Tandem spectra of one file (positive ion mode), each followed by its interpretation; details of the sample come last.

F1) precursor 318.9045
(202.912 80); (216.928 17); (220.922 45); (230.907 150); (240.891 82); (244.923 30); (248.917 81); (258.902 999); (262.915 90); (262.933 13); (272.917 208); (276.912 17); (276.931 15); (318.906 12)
Likely inorganic or metal-containing ion. Estimated probability 0.80. RT 25.7 min.

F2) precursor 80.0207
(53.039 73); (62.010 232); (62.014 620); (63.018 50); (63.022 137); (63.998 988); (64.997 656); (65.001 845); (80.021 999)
Losses from the precursor: H2O to 62.010. No confident formula. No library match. RT 25.7 min.

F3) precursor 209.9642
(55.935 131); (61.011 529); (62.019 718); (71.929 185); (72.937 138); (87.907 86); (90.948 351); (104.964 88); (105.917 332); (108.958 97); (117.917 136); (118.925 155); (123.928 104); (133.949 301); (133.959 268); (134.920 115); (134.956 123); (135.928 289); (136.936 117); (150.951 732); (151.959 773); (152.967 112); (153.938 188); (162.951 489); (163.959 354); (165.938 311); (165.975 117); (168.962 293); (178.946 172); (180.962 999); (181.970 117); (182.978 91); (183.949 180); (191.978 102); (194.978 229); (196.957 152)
Likely inorganic or metal-containing ion. Estimated probability 0.80. RT 25.7 min.

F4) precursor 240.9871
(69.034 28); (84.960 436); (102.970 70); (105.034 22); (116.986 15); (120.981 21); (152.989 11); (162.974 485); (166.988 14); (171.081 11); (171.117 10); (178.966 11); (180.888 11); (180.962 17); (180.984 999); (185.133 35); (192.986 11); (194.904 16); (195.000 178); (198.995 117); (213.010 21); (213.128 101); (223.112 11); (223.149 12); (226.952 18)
Likely inorganic or metal-containing ion. Estimated probability 0.80. RT 25.7 min.

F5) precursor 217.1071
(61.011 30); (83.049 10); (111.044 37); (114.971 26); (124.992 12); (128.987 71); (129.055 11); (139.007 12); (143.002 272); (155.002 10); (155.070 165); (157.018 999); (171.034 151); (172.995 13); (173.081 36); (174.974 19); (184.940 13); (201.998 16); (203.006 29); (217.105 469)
The ion is C10H17O5+. A better scan would help confirm this. Some main peaks are unassigned, so the spectrum may be mixed. RT 25.7 min.

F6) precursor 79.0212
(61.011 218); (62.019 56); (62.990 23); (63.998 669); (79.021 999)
C2H6OS, seen as [M+H]+; assigned to Dimethyl sulfoxide, C[S+](C)[O-]. Estimated probability 0.90. RT 25.8 min.
Chance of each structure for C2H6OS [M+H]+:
  Dimethyl sulfoxide, C[S+](C)[O-]: 0.90
  something else: 0.10
Peak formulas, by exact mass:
  61.011 C2H5S+ (loss of H2O)
  79.021 C2H7OS+ (precursor)

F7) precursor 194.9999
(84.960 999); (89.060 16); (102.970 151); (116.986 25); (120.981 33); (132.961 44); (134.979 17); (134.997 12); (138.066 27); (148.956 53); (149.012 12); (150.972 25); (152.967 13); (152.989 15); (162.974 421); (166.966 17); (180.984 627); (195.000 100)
Likely inorganic or metal-containing ion. Estimated probability 0.80. RT 25.8 min.

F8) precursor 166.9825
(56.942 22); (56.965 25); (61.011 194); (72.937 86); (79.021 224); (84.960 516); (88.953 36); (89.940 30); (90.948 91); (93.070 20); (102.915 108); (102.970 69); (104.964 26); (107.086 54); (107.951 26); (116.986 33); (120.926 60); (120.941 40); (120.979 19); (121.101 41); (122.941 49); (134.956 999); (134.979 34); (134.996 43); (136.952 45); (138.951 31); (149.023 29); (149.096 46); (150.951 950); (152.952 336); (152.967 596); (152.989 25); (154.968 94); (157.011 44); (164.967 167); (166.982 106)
Likely inorganic or metal-containing ion. Estimated probability 0.80. RT 25.8 min.

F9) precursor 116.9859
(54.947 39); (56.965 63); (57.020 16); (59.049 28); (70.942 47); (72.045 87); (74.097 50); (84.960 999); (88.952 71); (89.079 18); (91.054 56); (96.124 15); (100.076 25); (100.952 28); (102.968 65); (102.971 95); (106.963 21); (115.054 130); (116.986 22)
Likely inorganic or metal-containing ion. Estimated probability 0.80. RT 25.8 min.

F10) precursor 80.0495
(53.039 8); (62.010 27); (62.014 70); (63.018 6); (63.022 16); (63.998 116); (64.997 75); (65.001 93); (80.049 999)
Tentative composition C5H6N+. RT 25.8 min.

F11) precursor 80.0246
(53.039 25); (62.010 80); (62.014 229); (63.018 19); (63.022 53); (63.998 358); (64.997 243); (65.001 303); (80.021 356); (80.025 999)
The ion is C2H7OS+. The selected precursor is its M+1 isotope peak. RT 25.8 min.

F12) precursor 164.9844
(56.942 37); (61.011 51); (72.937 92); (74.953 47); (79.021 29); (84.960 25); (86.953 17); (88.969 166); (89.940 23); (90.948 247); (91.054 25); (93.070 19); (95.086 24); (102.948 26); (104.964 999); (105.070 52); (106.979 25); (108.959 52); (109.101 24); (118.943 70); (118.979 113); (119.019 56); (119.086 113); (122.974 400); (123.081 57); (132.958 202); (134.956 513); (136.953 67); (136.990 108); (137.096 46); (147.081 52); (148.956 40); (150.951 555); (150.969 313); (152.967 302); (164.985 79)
Likely inorganic or metal-containing ion. Estimated probability 0.80. RT 25.9 min.

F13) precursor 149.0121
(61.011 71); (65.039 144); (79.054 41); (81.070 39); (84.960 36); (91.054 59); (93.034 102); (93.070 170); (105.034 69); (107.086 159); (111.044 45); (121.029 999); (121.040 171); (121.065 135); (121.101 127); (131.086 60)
No confident formula. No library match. RT 25.9 min.

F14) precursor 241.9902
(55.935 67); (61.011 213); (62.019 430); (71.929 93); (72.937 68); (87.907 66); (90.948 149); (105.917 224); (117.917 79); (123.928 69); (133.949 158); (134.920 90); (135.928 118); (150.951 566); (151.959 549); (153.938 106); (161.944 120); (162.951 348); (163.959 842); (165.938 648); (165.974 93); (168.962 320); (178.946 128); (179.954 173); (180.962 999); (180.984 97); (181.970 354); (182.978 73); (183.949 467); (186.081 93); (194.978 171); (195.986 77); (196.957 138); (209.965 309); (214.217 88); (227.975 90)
Likely inorganic or metal-containing ion. Estimated probability 0.80. RT 25.9 min.

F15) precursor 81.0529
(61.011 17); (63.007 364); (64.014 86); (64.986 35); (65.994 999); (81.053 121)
Tentative composition C5H6N+. The selected precursor is its M+1 isotope peak. RT 25.9 min.

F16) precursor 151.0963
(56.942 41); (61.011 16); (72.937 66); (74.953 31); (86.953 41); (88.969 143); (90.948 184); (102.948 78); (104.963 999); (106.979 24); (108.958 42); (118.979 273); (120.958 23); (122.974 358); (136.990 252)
C6H15O4+; most likely C6H14O4 as [M+H]+. No structure assigned. Some main peaks are unassigned, so the spectrum may be mixed. RT 25.9 min.

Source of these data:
Acquired on: Q Exactive HF
Study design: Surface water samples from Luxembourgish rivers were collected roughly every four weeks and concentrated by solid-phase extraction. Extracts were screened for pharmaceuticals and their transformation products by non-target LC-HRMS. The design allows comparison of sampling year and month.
Sample metadata: extract: solid-phase extraction (HLB disk), acetonitrile/water 10:90; setting: river, Luxembourg monitoring; method: LC-HRMS Q Exactive HF, positive mode; material: river surface water
Data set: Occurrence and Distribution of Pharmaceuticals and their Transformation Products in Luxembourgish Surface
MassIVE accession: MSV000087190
